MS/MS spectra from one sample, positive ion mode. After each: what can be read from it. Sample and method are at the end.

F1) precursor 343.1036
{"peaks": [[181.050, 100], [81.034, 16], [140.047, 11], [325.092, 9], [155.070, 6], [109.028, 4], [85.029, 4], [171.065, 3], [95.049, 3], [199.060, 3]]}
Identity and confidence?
Tentatively COc1cc(C(=O)OCC2OC(O)C(O)C(O)C2O)cc(OC)c1O or a related isomer (C15H20O10, [M+H-H2O]+). Class: Tannins. (p = 0.59). It comes off at 1.6 min.
Chance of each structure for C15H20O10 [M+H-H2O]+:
  COc1cc(C(=O)OCC2OC(O)C(O)C(O)C2O)cc(OC)c1O (0.59)
  Benzoic acid + 1O, 2MeO, O-Hex, COc1cc(C(=O)OC2OC(CO)C(O)C(O)C2O)cc(OC)c1O (0.05)
  other (0.36)
Peaks:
  81.034 C5H5O+
  85.029 C4H5O2+
  109.028 C6H5O2+
  140.047 C7H8O3+•
  155.070 C8H11O3+
  181.050 C9H9O4+
  325.092 C15H17O8+ (loss of H2O)

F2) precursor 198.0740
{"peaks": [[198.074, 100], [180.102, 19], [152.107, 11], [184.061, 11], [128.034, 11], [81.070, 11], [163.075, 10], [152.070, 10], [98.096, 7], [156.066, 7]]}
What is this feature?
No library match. No confident formula. By mass alone: 156.066 C7H10NO3+, 128.034 C5H6NO3+, 98.096 C6H12N+. It comes off at 1.7 min.

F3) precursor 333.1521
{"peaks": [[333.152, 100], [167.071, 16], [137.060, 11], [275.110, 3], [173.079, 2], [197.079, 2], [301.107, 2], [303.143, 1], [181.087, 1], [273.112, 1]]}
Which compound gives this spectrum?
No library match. Ranked ion formulas (unconfirmed): C13H26NaO8+ 0.27. By mass alone: 137.060 C8H9O2+. It comes off at 1.8 min.

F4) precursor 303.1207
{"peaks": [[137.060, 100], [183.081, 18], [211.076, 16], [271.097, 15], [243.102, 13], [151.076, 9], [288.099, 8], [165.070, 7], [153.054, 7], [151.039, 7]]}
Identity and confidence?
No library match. No confident formula. By mass alone: 151.076 C9H11O2+, 151.039 C8H7O3+. It comes off at 2.0 min.

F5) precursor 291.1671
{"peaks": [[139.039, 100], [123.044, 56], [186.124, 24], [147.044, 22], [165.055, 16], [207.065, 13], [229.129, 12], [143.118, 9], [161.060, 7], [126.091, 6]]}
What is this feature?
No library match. No confident formula. By mass alone: 143.118 C7H15N2O+, 139.039 C7H7O3+, 126.091 C7H12NO+, 123.044 C7H7O2+. It comes off at 2.1 min.

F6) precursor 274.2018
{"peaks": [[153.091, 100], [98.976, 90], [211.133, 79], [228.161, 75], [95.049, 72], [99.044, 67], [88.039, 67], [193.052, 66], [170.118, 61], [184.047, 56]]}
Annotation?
C14H28NO4+; most likely C14H27NO4 as [M+H]+. No structure assigned. A better scan would help confirm this. (p = 0.74). It comes off at 2.3 min.
Peaks:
  88.039 C3H6NO2+
  95.049 C6H7O+
  99.044 C5H7O2+
  170.118 C9H16NO2+
  211.133 C12H19O3+ (loss of C2H9NO)
  228.161 C12H22NO3+ (loss of C2H6O)

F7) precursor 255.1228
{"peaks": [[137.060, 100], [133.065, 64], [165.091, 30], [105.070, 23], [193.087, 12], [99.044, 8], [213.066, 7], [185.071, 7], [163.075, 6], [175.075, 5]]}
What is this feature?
C13H19O5+; most likely C13H18O5 as [M+H]+. No structure assigned. (p = 0.71). It comes off at 2.3 min.
Peaks:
  99.044 C5H7O2+
  105.070 C8H9+
  133.065 C9H9O+
  137.060 C8H9O2+
  163.075 C10H11O2+ (loss of C3H8O3)
  165.091 C10H13O2+ (loss of C3H6O3)
  175.075 C11H11O2+ (loss of C2H8O3)
  193.087 C11H13O3+ (loss of C2H6O2)

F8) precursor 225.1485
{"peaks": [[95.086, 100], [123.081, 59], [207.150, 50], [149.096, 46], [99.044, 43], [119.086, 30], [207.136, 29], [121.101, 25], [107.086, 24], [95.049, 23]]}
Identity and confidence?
C13H21O3+; most likely C13H20O3 as [M+H]+. No structure assigned. (p = 0.86). It comes off at 2.4 min.
Peaks:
  95.049 C6H7O+
  95.086 C7H11+
  99.044 C5H7O2+
  107.086 C8H11+
  119.086 C9H11+
  123.081 C8H11O+
  149.096 C10H13O+ (loss of C3H8O2)

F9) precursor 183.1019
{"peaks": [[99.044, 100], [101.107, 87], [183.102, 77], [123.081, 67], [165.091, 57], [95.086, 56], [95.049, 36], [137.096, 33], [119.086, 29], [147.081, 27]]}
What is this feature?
C10H15O3+; most likely C10H14O3 as [M+H]+. No structure assigned. (p = 0.83). It comes off at 2.5 min.
Peaks:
  95.049 C6H7O+ (loss of C4H8O2)
  95.086 C7H11+ (loss of C3H4O3)
  99.044 C5H7O2+ (loss of C5H8O)
  119.086 C9H11+ (loss of CH2O2 + H2O)
  123.081 C8H11O+ (loss of C2H4O2)
  137.096 C9H13O+ (loss of CH2O2)
  147.081 C10H11O+ (loss of 2 H2O)
  165.091 C10H13O2+ (loss of H2O)
  183.102 C10H15O3+ (precursor)

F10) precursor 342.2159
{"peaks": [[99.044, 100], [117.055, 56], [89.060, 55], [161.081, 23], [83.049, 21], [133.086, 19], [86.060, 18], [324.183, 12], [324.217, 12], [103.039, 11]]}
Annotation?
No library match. No confident formula. By mass alone: 133.086 C6H13O3+, 117.055 C5H9O3+, 103.039 C4H7O3+, 99.044 C5H7O2+, 89.060 C4H9O2+, 86.060 C4H8NO+, 83.049 C5H7O+. It comes off at 2.6 min.

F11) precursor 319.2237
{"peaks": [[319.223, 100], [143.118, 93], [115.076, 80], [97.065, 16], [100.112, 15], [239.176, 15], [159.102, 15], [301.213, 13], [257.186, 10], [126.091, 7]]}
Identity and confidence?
C15H31N2O5+; most likely C15H30N2O5 as [M+H]+. No structure assigned. (p = 0.73). It comes off at 2.6 min.
Peaks:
  97.065 C6H9O+
  100.112 C6H14N+
  115.076 C6H11O2+
  126.091 C7H12NO+
  143.118 C7H15N2O+
  159.102 C8H15O3+
  239.176 C13H23N2O2+ (loss of C2H8O3)
  257.186 C13H25N2O3+ (loss of C2H6O2)
  301.213 C15H29N2O4+ (loss of H2O)
  319.223 C15H31N2O5+ (precursor)

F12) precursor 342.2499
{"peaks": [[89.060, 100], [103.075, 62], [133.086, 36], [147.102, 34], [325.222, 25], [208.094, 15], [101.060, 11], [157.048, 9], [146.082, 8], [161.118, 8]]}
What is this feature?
C15H36NO7+; most likely C15H32O7 as [M+NH4]+. No structure assigned. Class: Organooxygen compounds. (p = 0.88). It comes off at 2.8 min.
Peaks:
  89.060 C4H9O2+
  101.060 C5H9O2+
  103.075 C5H11O2+
  133.086 C6H13O3+
  147.102 C7H15O3+
  161.118 C8H17O3+
  325.222 C15H33O7+ (loss of NH3)

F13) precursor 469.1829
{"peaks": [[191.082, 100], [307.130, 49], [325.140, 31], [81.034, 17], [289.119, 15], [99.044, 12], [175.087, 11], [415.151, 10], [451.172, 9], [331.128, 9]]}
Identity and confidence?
Tentative composition C21H29N2O10+. (p = 0.85). It comes off at 2.9 min.
Peaks:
  81.034 C5H5O+
  99.044 C5H7O2+
  175.087 C10H11N2O+
  191.082 C10H11N2O2+
  289.119 C15H17N2O4+
  307.130 C15H19N2O5+
  325.140 C15H21N2O6+
  415.151 C21H23N2O7+ (loss of 3 H2O)
  451.172 C21H27N2O9+ (loss of H2O)

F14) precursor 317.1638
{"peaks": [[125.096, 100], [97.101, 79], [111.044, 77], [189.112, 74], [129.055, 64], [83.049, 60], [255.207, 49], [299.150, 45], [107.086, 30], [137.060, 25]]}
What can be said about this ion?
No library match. Ranked ion formulas (unconfirmed): C14H26N2O4P+ 0.56. Top candidate: [M+H]+ of C14H25N2O4P. If C14H26N2O4P+: fragments: 107.086 C8H11+, 97.101 C7H13+, 83.049 C5H7O+. It comes off at 3.0 min.

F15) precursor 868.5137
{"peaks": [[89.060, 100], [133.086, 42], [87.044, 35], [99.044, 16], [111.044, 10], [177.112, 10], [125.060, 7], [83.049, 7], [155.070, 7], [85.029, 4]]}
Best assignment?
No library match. No confident formula. By mass alone: 133.086 C6H13O3+, 125.060 C7H9O2+, 111.044 C6H7O2+, 99.044 C5H7O2+, 89.060 C4H9O2+, 87.044 C4H7O2+, 83.049 C5H7O+. It comes off at 3.2 min.

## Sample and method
Species named by the depositors: Homo sapiens
Instrument: Q Exactive
Setting: house
Material: surface swab
Extract: ethanol
Dataset: Homechem LCMS data
Keywords: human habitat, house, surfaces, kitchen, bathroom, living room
